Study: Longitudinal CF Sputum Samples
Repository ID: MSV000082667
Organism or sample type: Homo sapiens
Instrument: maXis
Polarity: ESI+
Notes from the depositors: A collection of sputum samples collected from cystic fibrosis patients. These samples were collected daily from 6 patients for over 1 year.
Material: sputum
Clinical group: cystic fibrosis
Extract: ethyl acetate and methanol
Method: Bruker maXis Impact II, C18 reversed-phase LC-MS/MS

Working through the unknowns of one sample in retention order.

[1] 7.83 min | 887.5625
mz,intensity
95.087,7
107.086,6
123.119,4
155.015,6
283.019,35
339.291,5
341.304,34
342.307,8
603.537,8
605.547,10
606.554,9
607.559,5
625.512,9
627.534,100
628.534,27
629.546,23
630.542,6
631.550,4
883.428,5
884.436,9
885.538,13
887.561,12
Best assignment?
Probably PI 38:4, C47H83O13P, as [M+H]+. A better scan would help confirm this.

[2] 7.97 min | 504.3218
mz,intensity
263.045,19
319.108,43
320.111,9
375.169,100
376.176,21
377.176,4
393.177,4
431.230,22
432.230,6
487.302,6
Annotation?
Assigned ions: 431.230 C25H36O4P+, 375.169 C21H28O4P+, 319.108 C17H20O4P+, 263.045 C13H12O4P+. [M+NH4]+ of C29H43O4P; best candidate, uncertain: CC(C)(C)c1cc2c(c(C(C)(C)C)c1)OP(=O)(O)Oc1c(cc(C(C)(C)C)cc1C(C)(C)C)C2.
Candidates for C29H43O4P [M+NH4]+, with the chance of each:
- CC(C)(C)c1cc2c(c(C(C)(C)C)c1)OP(=O)(O)Oc1c(cc(C(C)(C)C)cc1C(C)(C)C)C2 0.60
- other 0.40

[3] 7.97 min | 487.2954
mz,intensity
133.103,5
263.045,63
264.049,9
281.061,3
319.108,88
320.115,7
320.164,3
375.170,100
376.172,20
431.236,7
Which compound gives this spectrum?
[M+H]+ of C29H43O4P; best candidate, uncertain: CC(C)(C)c1cc2c(c(C(C)(C)C)c1)OP(=O)(O)Oc1c(cc(C(C)(C)C)cc1C(C)(C)C)C2.
Candidates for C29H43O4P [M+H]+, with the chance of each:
- CC(C)(C)c1cc2c(c(C(C)(C)C)c1)OP(=O)(O)Oc1c(cc(C(C)(C)C)cc1C(C)(C)C)C2 0.57
- other 0.43

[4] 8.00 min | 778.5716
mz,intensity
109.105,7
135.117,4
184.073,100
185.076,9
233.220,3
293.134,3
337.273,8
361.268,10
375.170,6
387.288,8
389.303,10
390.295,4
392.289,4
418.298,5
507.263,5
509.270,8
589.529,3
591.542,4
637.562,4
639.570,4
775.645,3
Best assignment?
Ion formula probably C45H81NO7P+. Likely class: Glycerophospholipids.

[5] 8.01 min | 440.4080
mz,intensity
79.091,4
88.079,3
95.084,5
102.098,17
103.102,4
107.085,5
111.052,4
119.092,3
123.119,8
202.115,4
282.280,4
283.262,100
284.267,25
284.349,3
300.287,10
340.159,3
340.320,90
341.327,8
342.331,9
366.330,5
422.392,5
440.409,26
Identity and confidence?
Ion formula probably C27H54NO3+. A better scan would help confirm this.

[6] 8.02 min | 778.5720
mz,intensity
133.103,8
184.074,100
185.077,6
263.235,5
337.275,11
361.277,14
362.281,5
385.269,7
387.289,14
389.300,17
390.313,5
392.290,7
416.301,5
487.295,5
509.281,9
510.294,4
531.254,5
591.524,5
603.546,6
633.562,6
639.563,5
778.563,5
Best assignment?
Main product ions: 387.289 C25H39O3+, 337.275 C21H37O3+. Ion formula probably C45H81NO7P+. Likely class: Glycerophospholipids.

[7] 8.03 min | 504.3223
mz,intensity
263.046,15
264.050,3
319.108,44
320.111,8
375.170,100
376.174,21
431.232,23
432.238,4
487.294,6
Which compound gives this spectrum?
Fragment formulas: 375.170 C21H28O4P+, 319.108 C17H20O4P+. Ion formula probably C29H47NO4P+.
Candidates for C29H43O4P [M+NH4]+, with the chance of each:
- CC(C)(C)c1cc2c(c(C(C)(C)C)c1)OP(=O)(O)Oc1c(cc(C(C)(C)C)cc1C(C)(C)C)C2 0.49
- other 0.51

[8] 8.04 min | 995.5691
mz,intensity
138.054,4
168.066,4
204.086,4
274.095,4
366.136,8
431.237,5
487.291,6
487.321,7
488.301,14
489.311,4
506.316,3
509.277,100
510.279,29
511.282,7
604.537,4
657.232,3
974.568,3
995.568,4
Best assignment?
[2M+Na]+ of C29H43O4P; best candidate, uncertain: CC(C)(C)c1cc2c(c(C(C)(C)C)c1)OP(=O)(O)Oc1c(cc(C(C)(C)C)cc1C(C)(C)C)C2. Another ion of the same compound would help confirm this.

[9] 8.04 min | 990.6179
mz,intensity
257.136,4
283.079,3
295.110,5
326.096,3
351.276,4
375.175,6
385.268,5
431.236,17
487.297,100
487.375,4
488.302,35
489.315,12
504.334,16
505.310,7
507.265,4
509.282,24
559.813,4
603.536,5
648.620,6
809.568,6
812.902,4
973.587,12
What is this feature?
Neutral losses: NH3 to 973.587. Ion formula probably C58H90NO8P2+. Another ion of the same compound would help confirm this.

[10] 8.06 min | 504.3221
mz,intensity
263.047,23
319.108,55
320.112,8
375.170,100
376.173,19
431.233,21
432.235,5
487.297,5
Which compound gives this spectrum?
Peaks explained: 487.297 C29H44O4P+, 431.233 C25H36O4P+, 375.170 C21H28O4P+, 319.108 C17H20O4P+. [M+NH4]+ of C29H43O4P; best candidate, uncertain: CC(C)(C)c1cc2c(c(C(C)(C)C)c1)OP(=O)(O)Oc1c(cc(C(C)(C)C)cc1C(C)(C)C)C2.
Candidates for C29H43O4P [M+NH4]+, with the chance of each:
- CC(C)(C)c1cc2c(c(C(C)(C)C)c1)OP(=O)(O)Oc1c(cc(C(C)(C)C)cc1C(C)(C)C)C2 0.61
- other 0.39

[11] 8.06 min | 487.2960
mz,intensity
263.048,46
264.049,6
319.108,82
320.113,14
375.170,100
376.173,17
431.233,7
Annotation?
[M+H]+ of C29H43O4P; best candidate, uncertain: CC(C)(C)c1cc2c(c(C(C)(C)C)c1)OP(=O)(O)Oc1c(cc(C(C)(C)C)cc1C(C)(C)C)C2. Likely class: Organic phosphoric acids and derivatives.
Candidates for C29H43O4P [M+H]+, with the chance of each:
- CC(C)(C)c1cc2c(c(C(C)(C)C)c1)OP(=O)(O)Oc1c(cc(C(C)(C)C)cc1C(C)(C)C)C2 0.58
- other 0.42

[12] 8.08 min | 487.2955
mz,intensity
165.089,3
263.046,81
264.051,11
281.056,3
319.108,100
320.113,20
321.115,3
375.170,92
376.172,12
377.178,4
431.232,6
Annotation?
[M+H]+ of C29H43O4P; best candidate, uncertain: CC(C)(C)c1cc2c(c(C(C)(C)C)c1)OP(=O)(O)Oc1c(cc(C(C)(C)C)cc1C(C)(C)C)C2. A better scan would help confirm this.
Candidates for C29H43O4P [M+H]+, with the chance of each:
- CC(C)(C)c1cc2c(c(C(C)(C)C)c1)OP(=O)(O)Oc1c(cc(C(C)(C)C)cc1C(C)(C)C)C2 0.53
- other 0.47

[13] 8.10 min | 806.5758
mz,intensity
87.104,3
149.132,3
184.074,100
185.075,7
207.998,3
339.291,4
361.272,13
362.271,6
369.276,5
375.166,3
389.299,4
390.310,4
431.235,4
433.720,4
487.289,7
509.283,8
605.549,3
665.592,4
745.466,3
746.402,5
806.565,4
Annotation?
Likely formula C46H80NO8P ([M+H]+, ion C46H81NO8P+). A better scan would help confirm this.

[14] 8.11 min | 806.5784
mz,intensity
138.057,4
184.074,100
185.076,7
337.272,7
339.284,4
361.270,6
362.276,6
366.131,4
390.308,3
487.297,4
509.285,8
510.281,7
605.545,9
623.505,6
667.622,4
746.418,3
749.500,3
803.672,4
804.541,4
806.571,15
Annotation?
Ion formula probably C45H86KNO6P+. Another ion of the same compound would help confirm this.

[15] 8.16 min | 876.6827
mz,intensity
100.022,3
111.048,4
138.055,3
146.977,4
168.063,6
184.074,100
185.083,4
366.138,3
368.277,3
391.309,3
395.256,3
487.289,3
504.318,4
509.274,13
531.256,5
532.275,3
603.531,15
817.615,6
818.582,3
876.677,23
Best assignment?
Main product ions: 817.615 C49H86O7P+, 603.531 C39H71O4+. A weak lead: PC O-44:6, C52H94NO7P, [M+H]+.
